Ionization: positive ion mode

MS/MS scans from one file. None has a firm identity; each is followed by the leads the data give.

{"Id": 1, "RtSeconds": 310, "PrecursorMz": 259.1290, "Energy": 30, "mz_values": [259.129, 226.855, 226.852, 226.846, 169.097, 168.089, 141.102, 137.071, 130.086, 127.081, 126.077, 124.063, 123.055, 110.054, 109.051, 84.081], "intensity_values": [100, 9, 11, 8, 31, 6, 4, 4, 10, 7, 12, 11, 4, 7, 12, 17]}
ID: Likely formula C11H18N2O5 ([M+H]+, ion C11H19N2O5+). A better scan would help confirm this.
Annotated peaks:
- 84.081 C5H10N+
- 123.055 C6H7N2O+
- 124.063 C6H8N2O+•
- 130.086 C6H12NO2+
- 137.071 C7H9N2O+
- 141.102 C7H13N2O+
- 168.089 C8H12N2O2+•
- 169.097 C8H13N2O2+ loss of C3H6O3
- 259.129 precursor

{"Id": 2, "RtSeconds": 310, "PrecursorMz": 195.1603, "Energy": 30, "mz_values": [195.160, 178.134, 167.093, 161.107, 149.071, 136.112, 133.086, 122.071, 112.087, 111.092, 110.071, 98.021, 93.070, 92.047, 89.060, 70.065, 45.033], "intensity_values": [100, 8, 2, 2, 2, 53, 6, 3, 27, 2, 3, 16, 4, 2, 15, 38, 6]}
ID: Likely formula C10H18N4 ([M+H]+, ion C10H19N4+).
Annotated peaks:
- 70.065 C4H8N+
- 93.070 C7H9+
- 110.071 C5H8N3+ loss of C5H11N
- 112.087 C5H10N3+ loss of C5H9N
- 122.071 C6H8N3+ loss of C4H11N
- 136.112 C9H14N+ loss of CH5N3
- 178.134 C10H16N3+ loss of NH3
- 195.160 precursor

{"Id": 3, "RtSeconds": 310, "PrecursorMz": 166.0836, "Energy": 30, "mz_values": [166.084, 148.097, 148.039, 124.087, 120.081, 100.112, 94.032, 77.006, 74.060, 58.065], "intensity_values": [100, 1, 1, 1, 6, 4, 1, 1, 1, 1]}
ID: Low-mass fragments fit 124.087 C6H10N3+, 74.060 C3H8NO+, 58.065 C3H8N+.

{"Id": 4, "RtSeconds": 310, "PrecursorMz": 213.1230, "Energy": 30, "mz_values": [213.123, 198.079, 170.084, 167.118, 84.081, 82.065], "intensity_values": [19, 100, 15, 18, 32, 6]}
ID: Best ion formula, uncertain: C10H17N2O3+. This spectrum alone may not be enough to confirm it.

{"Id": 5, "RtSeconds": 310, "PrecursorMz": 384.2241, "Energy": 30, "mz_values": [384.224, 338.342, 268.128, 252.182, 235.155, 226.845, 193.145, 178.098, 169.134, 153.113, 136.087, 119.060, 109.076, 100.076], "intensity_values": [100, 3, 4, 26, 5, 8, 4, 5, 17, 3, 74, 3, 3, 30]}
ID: Losses from the precursor: C5H8O4 to 252.182. Candidate ion formulas, none certain: C17H30N5O5+ (score 0.67, explains 89%). The first would be C17H29N5O5 as [M+H]+. If C17H30N5O5+: assigned ions: 268.128 C12H18N3O4+, 252.182 C12H22N5O+, 235.155 C12H19N4O+, 193.145 C10H17N4+, 178.098 C9H12N3O+, 169.134 C9H17N2O+, 153.113 C7H13N4+, 136.087 C7H10N3+, 119.060 C7H7N2+, 109.076 C6H9N2+, 100.076 C5H10NO+.

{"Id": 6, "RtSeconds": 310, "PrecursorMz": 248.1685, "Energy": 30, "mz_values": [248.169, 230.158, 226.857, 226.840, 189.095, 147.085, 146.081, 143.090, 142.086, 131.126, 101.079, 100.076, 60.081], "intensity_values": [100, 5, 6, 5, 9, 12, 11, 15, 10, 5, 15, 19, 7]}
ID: Ion formula C11H23N2O4+; adduct and structure open. What was isolated is the M+1 isotope of that ion.

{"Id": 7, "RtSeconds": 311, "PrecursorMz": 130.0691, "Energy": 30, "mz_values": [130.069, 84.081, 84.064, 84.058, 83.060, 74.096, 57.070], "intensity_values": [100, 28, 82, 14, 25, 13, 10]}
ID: Ion formula C5H9N2O2+; adduct and structure open. What was isolated is the M+1 isotope of that ion.

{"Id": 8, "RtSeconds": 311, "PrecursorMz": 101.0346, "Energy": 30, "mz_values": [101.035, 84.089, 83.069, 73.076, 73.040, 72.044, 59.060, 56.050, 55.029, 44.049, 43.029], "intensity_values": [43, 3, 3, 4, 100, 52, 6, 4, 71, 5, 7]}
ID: Likely formula C3H4N2O2 ([M+H]+, ion C3H5N2O2+).
Annotated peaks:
- 55.029 C2H3N2+ loss of CH2O2
- 73.040 C2H5N2O+ loss of CO
- 101.035 precursor

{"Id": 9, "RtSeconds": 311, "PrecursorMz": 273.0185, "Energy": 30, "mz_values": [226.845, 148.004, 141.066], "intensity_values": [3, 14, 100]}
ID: Ion formula C4H14N2NaO6S2+; adduct and structure open. Another ion of the same compound would help confirm this. Much of the strong signal is not assigned to this ion.

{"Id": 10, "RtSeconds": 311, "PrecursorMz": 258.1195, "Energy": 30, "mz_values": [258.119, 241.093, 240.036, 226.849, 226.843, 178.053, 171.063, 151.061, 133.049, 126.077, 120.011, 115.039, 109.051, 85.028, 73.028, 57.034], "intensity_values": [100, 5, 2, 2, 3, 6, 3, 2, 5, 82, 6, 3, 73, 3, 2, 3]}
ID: [M+H]+ of C9H15N5O4; a weak lead is N=C(N)c1ncn(C2OC(CO)C(O)C2O)c1N or something close to it.
Chance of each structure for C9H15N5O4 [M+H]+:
- N=C(N)c1ncn(C2OC(CO)C(O)C2O)c1N (41%)
- not listed (59%)
Annotated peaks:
- 109.051 C4H5N4+
- 133.049 C5H9O4+
- 241.093 C9H13N4O4+ loss of NH3
- 258.119 precursor

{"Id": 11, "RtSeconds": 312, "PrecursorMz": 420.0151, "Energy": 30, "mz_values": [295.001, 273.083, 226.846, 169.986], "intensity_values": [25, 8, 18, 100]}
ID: Reads as inorganic or metal-containing ion.

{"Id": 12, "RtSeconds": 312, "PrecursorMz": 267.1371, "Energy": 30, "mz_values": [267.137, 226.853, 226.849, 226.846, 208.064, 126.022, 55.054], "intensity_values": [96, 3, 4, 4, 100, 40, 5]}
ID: Losses from the precursor: C3H9N to 208.064. Candidate ion formulas, none certain: C10H23N2O4S+ (score 0.68, explains 67%). The first would be C10H22N2O4S as [M+H]+. If C10H23N2O4S+: peaks explained: 208.064 C7H14NO4S+, 126.022 C2H8NO3S+, 55.054 C4H7+.

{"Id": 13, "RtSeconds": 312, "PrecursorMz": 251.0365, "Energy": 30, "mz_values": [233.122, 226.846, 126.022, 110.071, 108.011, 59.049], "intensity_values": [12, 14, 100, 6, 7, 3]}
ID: Likely Taurine, NCCS(=O)(=O)O (C2H7NO3S, [2M+H]+). Another ion of the same compound would help confirm this.
Annotated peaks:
- 108.011 C2H6NO2S+
- 126.022 C2H8NO3S+

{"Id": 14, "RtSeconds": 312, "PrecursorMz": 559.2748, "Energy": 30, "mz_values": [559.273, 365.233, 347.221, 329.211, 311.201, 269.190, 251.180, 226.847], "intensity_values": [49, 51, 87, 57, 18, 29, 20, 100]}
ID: Best ion formula, uncertain: C27H43O12+.
Annotated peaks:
- 251.180 C19H23+
- 269.190 C19H25O+
- 329.211 C21H29O3+
- 347.221 C21H31O4+
- 365.233 C21H33O5+
- 559.273 precursor

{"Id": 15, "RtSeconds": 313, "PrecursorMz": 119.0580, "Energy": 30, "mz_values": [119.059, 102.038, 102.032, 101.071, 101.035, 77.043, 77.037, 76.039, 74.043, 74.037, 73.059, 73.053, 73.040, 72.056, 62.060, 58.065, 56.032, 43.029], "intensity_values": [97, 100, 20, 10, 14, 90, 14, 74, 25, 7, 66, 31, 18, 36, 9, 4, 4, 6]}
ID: Losses from the precursor: NH3 to 102.032, CH2O2 to 73.053. Low-mass fragments fit 76.039 C2H6NO2+, 73.040 C2H5N2O+, 72.056 C2H6N3+, 62.060 C2H8NO+.

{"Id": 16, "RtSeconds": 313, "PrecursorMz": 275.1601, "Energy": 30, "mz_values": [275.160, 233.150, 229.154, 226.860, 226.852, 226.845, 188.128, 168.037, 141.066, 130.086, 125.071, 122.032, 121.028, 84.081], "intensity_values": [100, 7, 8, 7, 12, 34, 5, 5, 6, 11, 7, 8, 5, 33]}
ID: Losses from the precursor: C2H2O to 233.150, CH2O2 to 229.154. Low-mass fragments fit 141.066 C6H9N2O2+, 130.086 C6H12NO2+, 125.071 C6H9N2O+, 84.081 C5H10N+.

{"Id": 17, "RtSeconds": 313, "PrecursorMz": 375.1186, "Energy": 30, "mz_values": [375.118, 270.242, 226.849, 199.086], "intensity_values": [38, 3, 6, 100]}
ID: Best ion formula, uncertain: C18H19N2O7+.
Annotated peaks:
- 199.086 C12H11N2O+
- 375.118 precursor

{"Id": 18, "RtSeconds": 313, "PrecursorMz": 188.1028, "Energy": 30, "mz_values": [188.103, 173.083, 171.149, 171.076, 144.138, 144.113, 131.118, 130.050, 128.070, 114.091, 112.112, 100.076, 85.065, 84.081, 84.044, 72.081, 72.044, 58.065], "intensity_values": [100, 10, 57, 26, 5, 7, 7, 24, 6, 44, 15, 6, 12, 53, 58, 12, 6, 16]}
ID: Best ion formula, uncertain: C7H14N3O3+. This spectrum alone may not be enough to confirm it.
Annotated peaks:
- 58.065 C3H8N+
- 72.044 C3H6NO+
- 72.081 C4H10N+
- 84.044 C4H6NO+
- 84.081 C5H10N+
- 85.065 C5H9O+
- 100.076 C5H10NO+ loss of C2H4N2O2
- 114.091 C6H12NO+ loss of CH2N2O2
- 128.070 C6H10NO2+ loss of CH4N2O
- 130.050 C5H8NO3+ loss of C2H6N2
- 144.113 C6H14N3O+ loss of CO2
- 171.076 C7H11N2O3+ loss of NH3
- 188.103 precursor

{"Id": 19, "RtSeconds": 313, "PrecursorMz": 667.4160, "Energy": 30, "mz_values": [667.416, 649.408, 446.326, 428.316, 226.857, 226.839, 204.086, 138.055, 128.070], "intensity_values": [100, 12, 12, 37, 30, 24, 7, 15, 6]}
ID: Best ion formula, uncertain: C35H59N2O10+.
Chance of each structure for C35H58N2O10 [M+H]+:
- CC(=O)NC1C(OC2CC3CC(O)CCC3(C)C3CCC4(C)C(C(C)CCC(=O)NC(C)C(=O)O)CCC4C23)OC(CO)C(O)C1O (in silico) (7%)
- CC(=O)NC1C(OC2CC3CC(O)CCC3(C)C3CCC4(C)C(C(C)CCC(=O)N(C)CC(=O)O)CCC4C23)OC(CO)C(O)C1O (in silico) (4%)
- not listed (89%)
Annotated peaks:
- 128.070 C6H10NO2+
- 138.055 C7H8NO2+
- 204.086 C8H14NO5+
- 428.316 C27H42NO3+
- 446.326 C27H44NO4+
- 667.416 precursor

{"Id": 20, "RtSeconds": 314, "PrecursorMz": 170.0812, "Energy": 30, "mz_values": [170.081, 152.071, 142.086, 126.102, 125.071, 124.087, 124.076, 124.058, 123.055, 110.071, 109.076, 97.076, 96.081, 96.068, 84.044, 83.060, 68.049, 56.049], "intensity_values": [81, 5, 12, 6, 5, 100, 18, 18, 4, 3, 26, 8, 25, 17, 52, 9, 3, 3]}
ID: Ion formula C8H12NO3+; adduct and structure open. Possibly formed in the source.

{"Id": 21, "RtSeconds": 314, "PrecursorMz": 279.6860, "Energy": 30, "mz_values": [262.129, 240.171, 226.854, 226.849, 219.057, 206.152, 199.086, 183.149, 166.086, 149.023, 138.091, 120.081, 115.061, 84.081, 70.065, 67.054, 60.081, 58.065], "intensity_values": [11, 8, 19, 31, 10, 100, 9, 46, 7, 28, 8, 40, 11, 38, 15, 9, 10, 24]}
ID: Low-mass fragments fit 70.065 C4H8N+, 67.054 C5H7+, 60.081 C3H10N+, 58.065 C3H8N+.

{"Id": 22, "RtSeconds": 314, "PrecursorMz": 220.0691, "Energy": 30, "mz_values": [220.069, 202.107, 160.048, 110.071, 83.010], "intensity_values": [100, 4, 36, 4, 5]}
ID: [M+Na]+ of C8H11N3O3; a weak lead is N-Acetylhistidine, CC(=O)NC(Cc1cnc[nH]1)C(=O)O or something close to it. Likely class: Carboxylic acids and derivatives.
Chance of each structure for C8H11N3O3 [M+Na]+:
- N-Acetylhistidine, CC(=O)NC(Cc1cnc[nH]1)C(=O)O (48%)
- 2-acetamido-3-(1H-imidazol-2-yl)propanoic acid, CC(=O)NC(Cc1ncc[nH]1)C(=O)O (in silico) (6%)
- not listed (46%)
Annotated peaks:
- 83.010 C2H4NaO2+
- 110.071 C5H8N3+
- 160.048 C6H7N3NaO+ loss of C2H4O2
- 220.069 precursor

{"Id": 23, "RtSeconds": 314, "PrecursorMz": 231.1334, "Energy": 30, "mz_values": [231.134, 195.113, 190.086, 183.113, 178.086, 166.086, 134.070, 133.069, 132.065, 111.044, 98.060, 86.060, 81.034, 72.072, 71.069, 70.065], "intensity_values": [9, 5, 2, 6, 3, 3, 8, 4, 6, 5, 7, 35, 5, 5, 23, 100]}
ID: Low-mass fragments fit 132.065 C5H10NO3+, 98.060 C5H8NO+, 86.060 C4H8NO+, 81.034 C5H5O+, 70.065 C4H8N+. Candidate ion formulas, none certain: C10H19N2O4+ (score 0.13, explains 65%).

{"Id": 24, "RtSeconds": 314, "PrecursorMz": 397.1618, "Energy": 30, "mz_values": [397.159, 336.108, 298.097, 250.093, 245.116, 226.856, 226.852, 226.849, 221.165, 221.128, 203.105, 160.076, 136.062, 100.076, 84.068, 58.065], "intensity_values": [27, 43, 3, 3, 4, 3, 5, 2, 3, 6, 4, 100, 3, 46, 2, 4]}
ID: Likely formula C18H24N2O8 ([M+H]+, ion C18H25N2O8+).
Annotated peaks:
- 100.076 C5H10NO+
- 160.076 C10H10NO+
- 221.128 C12H17N2O2+
- 336.108 C16H18NO7+ loss of C2H7NO
- 397.159 precursor

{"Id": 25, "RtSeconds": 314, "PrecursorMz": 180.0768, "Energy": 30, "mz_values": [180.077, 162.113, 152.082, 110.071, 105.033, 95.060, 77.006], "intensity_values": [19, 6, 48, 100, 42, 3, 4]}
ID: [M+H-H2O]+ of C8H11N3O3; a weak lead is N-Acetylhistidine, CC(=O)NC(Cc1cnc[nH]1)C(=O)O or something close to it.
Chance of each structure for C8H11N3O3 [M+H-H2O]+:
- N-Acetylhistidine, CC(=O)NC(Cc1cnc[nH]1)C(=O)O (46%)
- not listed (54%)
Annotated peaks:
- 105.033 C7H5O+ loss of CH5N3O
- 110.071 C5H8N3+ loss of C3H2O2
- 152.082 C7H10N3O+ loss of CO
- 180.077 precursor
